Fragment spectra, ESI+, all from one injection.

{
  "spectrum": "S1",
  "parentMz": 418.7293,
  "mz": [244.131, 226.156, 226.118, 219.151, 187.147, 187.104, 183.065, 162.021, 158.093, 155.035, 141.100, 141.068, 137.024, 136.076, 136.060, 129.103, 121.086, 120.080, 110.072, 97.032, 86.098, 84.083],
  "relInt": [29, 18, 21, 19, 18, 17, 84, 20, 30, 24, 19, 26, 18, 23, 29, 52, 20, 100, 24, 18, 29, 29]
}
By mass alone: 136.076 C8H10NO+, 121.086 C5H13O3+. Often a marker: 136.076 (tyrosine immonium); isomers are possible. Formula: undetermined. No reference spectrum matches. Eluted at 4.3 min.

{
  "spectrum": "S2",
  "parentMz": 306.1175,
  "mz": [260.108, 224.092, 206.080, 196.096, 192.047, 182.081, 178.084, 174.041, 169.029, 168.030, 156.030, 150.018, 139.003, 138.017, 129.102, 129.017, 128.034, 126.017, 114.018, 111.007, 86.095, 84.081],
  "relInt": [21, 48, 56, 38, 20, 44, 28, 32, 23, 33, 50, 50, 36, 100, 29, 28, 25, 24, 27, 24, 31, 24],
  "ann": ["", "C11H14NO4+ (loss of CH6O4)", "C11H12NO3+", "C10H14NO3+", "", "C9H12NO3+", "", "", "", "C7H6NO4+", "C6H6NO4+", "C7H4NO3+", "", "", "", "", "C5H6NO3+", "", "C4H4NO3+", "C5H3O3+", "C5H12N+", "C5H10N+"]
}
Ion C12H20NO8+, likely [M+H]+ of C12H19NO8; structure open. Class: Carboxylic acids and derivatives. Confidence 0.93. Eluted at 4.3 min.
Chance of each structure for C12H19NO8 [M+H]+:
- CC(C)CC(NC(=O)C(O)(CC(=O)O)CC(=O)O)C(=O)O (in silico) (6%)
- CCC(C)C(NC(=O)C(O)(CC(=O)O)CC(=O)O)C(=O)O (in silico) (4%)
- other (90%)

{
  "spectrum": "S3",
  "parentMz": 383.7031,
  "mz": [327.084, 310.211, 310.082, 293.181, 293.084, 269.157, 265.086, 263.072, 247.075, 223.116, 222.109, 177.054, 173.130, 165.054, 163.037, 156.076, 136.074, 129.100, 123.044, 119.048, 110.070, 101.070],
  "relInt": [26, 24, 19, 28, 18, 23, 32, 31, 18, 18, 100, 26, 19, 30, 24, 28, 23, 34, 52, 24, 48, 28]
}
By mass alone: 156.076 C6H10N3O2+, 101.070 C4H9N2O+. Formula: undetermined. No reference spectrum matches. Eluted at 4.4 min.

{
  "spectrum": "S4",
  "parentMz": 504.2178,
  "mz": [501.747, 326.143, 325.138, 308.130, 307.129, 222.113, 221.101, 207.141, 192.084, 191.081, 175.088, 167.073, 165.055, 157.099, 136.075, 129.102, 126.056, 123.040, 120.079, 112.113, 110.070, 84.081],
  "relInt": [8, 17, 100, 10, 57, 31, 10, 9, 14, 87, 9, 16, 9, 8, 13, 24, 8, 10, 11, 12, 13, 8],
  "ann": ["", "", "C15H21N2O6+", "", "C15H19N2O5+", "C12H16NO3+", "C9H17O6+", "", "", "C10H11N2O2+", "", "C12H9N+•", "C9H9O3+", "", "C8H10NO+", "", "", "C2H7N2O4+", "", "", "", "C5H10N+"]
}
Ion formula probably C21H34N3O11+. Another ion of the same compound would help confirm this. Confidence 0.55. Eluted at 4.5 min.

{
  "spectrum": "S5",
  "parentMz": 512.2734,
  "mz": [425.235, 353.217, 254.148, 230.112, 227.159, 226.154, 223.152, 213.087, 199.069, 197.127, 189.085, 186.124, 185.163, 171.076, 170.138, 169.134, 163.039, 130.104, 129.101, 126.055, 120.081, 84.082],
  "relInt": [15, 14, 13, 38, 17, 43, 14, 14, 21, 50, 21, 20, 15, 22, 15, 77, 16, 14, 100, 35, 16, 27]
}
By mass alone: 171.076 C7H11N2O3+, 169.134 C9H17N2O+, 126.055 C6H8NO2+, 120.081 C8H10N+. Often a marker: 120.081 (phenylalanine immonium); isomers are possible. Formula: undetermined. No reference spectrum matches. Eluted at 4.5 min.

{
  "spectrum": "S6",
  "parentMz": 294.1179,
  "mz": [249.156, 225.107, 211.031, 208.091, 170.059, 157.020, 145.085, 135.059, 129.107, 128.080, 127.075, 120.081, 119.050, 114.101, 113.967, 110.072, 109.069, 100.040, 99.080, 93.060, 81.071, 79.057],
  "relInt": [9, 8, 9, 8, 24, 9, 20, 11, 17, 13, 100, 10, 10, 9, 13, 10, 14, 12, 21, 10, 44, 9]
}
By mass alone: 127.075 C7H11O2+, 100.040 C4H6NO2+, 81.071 C6H9+. Ranked ion formulas (unconfirmed): C11H20NO8+ (score 0.43, explains 52%). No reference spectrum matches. Eluted at 4.6 min.

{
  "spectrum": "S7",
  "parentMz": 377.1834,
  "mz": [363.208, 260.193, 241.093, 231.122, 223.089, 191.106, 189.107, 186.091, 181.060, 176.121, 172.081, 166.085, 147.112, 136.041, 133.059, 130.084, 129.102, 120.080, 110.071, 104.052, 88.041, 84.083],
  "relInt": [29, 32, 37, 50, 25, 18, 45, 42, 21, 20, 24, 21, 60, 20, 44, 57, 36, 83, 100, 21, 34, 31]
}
By mass alone: 147.112 C6H15N2O2+, 120.080 C8H10N+, 110.071 C5H8N3+. Often a marker: 120.080 (phenylalanine immonium), 110.071 (histidine immonium); isomers are possible. Formula: undetermined. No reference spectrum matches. Eluted at 4.6 min.

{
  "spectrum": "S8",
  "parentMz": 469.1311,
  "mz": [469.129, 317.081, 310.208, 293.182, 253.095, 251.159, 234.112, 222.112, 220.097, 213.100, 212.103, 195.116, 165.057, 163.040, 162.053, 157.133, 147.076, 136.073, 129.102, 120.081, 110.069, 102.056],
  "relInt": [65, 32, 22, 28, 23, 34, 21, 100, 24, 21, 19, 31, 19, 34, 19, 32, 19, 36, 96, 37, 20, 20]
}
By mass alone: 147.076 C5H11N2O3+, 120.081 C8H10N+, 102.056 C4H8NO2+. Often a marker: 120.081 (phenylalanine immonium); isomers are possible. Formula: undetermined. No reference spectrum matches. Eluted at 4.7 min.

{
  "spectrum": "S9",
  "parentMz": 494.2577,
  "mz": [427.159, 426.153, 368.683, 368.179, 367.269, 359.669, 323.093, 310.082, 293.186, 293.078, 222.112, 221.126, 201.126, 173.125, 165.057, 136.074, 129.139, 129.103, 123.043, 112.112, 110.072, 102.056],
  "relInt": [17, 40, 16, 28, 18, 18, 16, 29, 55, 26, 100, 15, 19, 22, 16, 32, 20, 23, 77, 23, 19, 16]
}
By mass alone: 129.139 C7H17N2+, 112.112 C7H14N+. Formula: undetermined. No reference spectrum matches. Eluted at 4.7 min.

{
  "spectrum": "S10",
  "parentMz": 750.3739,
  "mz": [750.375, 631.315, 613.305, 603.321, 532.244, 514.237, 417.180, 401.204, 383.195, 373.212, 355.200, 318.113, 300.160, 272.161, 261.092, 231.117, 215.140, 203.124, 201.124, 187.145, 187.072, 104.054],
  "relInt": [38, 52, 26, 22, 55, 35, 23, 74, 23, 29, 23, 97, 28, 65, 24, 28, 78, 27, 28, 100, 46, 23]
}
Ranked ion formulas (unconfirmed): C44H52N3O8+ (score 0.10, explains 92%). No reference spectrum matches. Eluted at 4.8 min.

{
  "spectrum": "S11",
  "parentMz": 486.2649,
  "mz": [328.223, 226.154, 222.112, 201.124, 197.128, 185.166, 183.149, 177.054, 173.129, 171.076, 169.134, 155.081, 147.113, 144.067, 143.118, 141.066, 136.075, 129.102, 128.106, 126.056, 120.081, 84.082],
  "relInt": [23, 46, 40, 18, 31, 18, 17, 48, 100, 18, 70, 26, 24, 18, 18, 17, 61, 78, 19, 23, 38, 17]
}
By mass alone: 171.076 C7H11N2O3+, 169.134 C9H17N2O+, 120.081 C8H10N+. Often a marker: 120.081 (phenylalanine immonium); isomers are possible. Formula: undetermined. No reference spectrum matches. Eluted at 4.9 min.

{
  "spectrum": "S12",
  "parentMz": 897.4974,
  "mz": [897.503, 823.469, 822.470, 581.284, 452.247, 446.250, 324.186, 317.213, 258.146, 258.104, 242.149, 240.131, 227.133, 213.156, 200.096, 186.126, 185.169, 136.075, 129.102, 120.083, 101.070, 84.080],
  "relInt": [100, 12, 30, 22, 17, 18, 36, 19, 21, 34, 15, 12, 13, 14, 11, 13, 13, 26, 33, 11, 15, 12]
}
By mass alone: 84.080 C5H10N+. Often a marker: 84.080 (lysine or pipecolate immonium); isomers are possible. Formula: undetermined. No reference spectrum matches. Eluted at 5.0 min.

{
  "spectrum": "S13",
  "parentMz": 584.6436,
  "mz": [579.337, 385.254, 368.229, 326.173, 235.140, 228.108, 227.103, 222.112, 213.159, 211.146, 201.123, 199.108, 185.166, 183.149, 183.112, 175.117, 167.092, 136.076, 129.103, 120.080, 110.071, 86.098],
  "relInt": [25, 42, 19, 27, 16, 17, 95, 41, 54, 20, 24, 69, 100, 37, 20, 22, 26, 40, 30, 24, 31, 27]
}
By mass alone: 136.076 C8H10NO+, 120.080 C8H10N+. Often a marker: 136.076 (tyrosine immonium), 120.080 (phenylalanine immonium); isomers are possible. Formula: undetermined. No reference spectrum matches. Eluted at 5.2 min.

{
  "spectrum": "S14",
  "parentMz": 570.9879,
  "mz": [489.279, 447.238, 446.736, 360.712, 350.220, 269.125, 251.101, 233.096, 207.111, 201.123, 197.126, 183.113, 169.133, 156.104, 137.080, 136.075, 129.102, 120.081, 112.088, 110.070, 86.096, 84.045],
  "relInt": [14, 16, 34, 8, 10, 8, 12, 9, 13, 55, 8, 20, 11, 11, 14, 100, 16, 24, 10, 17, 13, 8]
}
By mass alone: 120.081 C8H10N+, 110.070 C5H8N3+, 86.096 C5H12N+, 84.045 C4H6NO+. Often a marker: 120.081 (phenylalanine immonium), 110.070 (histidine immonium); isomers are possible. Formula: undetermined. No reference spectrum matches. Eluted at 5.3 min.

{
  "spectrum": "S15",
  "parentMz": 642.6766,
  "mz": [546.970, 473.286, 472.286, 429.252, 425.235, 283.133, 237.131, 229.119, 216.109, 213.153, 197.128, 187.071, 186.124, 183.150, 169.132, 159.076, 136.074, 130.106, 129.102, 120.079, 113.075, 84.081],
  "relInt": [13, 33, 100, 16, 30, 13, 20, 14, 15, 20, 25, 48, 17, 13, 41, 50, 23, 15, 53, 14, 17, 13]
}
By mass alone: 159.076 C6H11N2O3+, 84.081 C5H10N+. Formula: undetermined. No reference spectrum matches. Eluted at 5.3 min.

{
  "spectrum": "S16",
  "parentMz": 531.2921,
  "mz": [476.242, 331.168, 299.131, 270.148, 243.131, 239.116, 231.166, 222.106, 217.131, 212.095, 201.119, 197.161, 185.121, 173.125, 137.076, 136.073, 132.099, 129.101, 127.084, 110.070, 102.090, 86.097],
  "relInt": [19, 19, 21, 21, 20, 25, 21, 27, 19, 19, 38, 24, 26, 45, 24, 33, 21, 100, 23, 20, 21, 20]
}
By mass alone: 86.097 C5H12N+. Often a marker: 86.097 (leucine or isoleucine immonium); isomers are possible. Formula: undetermined. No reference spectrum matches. Eluted at 5.4 min.

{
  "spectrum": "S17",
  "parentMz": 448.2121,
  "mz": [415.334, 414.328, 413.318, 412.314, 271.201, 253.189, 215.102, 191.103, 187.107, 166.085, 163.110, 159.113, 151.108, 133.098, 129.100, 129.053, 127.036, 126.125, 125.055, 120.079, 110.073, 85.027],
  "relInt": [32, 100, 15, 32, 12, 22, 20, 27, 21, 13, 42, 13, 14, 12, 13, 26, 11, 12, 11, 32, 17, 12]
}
By mass alone: 151.108 C5H15N2O3+. Formula: undetermined. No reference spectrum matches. Eluted at 5.5 min.

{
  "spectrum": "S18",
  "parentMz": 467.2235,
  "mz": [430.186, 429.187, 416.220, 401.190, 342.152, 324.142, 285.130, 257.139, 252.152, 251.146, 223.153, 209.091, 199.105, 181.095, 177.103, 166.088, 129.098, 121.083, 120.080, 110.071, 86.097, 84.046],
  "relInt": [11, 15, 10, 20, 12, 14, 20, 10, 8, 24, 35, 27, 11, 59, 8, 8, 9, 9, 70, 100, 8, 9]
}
By mass alone: 110.071 C5H8N3+, 86.097 C5H12N+. Often a marker: 110.071 (histidine immonium); isomers are possible. Formula: undetermined. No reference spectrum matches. Eluted at 5.5 min.

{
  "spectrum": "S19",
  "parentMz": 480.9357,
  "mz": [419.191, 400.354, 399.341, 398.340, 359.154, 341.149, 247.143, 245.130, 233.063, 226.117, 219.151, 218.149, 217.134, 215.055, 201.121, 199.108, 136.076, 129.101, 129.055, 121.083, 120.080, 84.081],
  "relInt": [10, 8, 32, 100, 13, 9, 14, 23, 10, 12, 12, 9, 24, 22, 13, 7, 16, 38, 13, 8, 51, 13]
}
By mass alone: 136.076 C8H10NO+, 84.081 C5H10N+. Often a marker: 136.076 (tyrosine immonium); isomers are possible. Formula: undetermined. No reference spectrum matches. Eluted at 6.0 min.

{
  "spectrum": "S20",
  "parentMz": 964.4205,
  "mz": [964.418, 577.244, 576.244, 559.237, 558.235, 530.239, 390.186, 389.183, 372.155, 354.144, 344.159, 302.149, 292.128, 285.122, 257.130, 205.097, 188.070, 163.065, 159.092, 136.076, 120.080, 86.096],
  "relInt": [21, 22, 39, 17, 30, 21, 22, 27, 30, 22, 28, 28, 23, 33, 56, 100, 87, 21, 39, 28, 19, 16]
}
By mass alone: 136.076 C8H10NO+, 120.080 C8H10N+, 86.096 C5H12N+. Often a marker: 136.076 (tyrosine immonium), 120.080 (phenylalanine immonium), 86.096 (leucine or isoleucine immonium); isomers are possible. Formula: undetermined. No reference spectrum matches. Eluted at 6.1 min.

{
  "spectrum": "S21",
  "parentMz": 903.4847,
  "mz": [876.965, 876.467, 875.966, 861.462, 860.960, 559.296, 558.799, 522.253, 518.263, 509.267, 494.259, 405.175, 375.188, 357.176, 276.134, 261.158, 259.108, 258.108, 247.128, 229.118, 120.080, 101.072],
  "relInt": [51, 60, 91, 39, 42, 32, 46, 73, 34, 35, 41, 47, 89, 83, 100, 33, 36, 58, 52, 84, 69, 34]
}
By mass alone: 120.080 C8H10N+, 101.072 C4H9N2O+. Often a marker: 120.080 (phenylalanine immonium); isomers are possible. Formula: undetermined. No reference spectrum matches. Eluted at 6.3 min.

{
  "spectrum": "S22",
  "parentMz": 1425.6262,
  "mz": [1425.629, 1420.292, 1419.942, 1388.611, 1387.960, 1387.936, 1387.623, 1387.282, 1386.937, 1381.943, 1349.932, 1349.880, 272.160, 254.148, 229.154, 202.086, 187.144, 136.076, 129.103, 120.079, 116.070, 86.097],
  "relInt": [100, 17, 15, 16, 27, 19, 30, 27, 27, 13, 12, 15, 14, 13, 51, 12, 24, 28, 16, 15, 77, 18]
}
By mass alone: 136.076 C8H10NO+, 116.070 C5H10NO2+, 86.097 C5H12N+. Often a marker: 136.076 (tyrosine immonium), 86.097 (leucine or isoleucine immonium); isomers are possible. Formula: undetermined. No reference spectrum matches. Eluted at 6.6 min.

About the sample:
Organism or sample type: Solanum tuberosum
Mass spectrometer: maXis Impact
Preparation in this study: Potato samples processed by six cooking methods, extracted, 5 ul injected on C18 reversed-phase UHPLC, Bruker maXis Impact, positive-mode LC-MS/MS.
Method: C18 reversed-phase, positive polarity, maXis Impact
Strain: Russet Burbank
Treatment: Steamed
Flesh color: White
Material: potato tuber
Project: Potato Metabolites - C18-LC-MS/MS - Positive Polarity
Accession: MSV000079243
